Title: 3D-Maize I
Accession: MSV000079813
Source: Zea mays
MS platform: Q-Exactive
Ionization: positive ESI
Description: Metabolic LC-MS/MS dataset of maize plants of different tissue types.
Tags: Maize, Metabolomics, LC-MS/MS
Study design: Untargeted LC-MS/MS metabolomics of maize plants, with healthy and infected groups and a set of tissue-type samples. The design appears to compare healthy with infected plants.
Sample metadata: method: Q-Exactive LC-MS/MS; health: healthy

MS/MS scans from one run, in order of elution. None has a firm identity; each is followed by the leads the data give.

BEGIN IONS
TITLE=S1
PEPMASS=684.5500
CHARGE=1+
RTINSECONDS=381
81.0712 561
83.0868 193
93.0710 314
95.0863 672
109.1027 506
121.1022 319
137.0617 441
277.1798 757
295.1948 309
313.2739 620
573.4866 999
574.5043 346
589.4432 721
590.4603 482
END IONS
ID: Small ions: 121.1022 C9H13+, 95.0863 C7H11+. No formula scored well. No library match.

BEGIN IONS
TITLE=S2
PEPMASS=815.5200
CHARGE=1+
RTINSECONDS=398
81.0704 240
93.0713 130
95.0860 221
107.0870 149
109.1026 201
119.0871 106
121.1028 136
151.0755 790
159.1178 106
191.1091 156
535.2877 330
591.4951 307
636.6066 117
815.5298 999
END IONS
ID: Small ions: 159.1178 C12H15+, 95.0860 C7H11+, 81.0704 C6H9+. No formula scored well. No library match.

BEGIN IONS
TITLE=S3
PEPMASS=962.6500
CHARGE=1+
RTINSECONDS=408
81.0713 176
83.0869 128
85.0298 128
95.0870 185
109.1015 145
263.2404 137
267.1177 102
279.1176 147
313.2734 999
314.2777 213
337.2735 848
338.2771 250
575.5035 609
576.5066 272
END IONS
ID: Small ions: 109.1015 C8H13+. No formula scored well. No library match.

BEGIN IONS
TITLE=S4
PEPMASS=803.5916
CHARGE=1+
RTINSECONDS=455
86.0979 124
146.9816 255
158.0829 57
187.0389 146 C11H7O3+
262.2578 143
280.2635 189 C18H34NO+
621.4985 129
622.5781 241 C39H76NO4+ loss of C4H8NO5P
623.5770 221
639.5615 177 C38H76N2O3P+ loss of C5H8O6
640.5726 62
655.5497 96
745.4844 123
803.5912 999 precursor
END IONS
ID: Tentative composition C43H84N2O9P+. (p = 0.58)
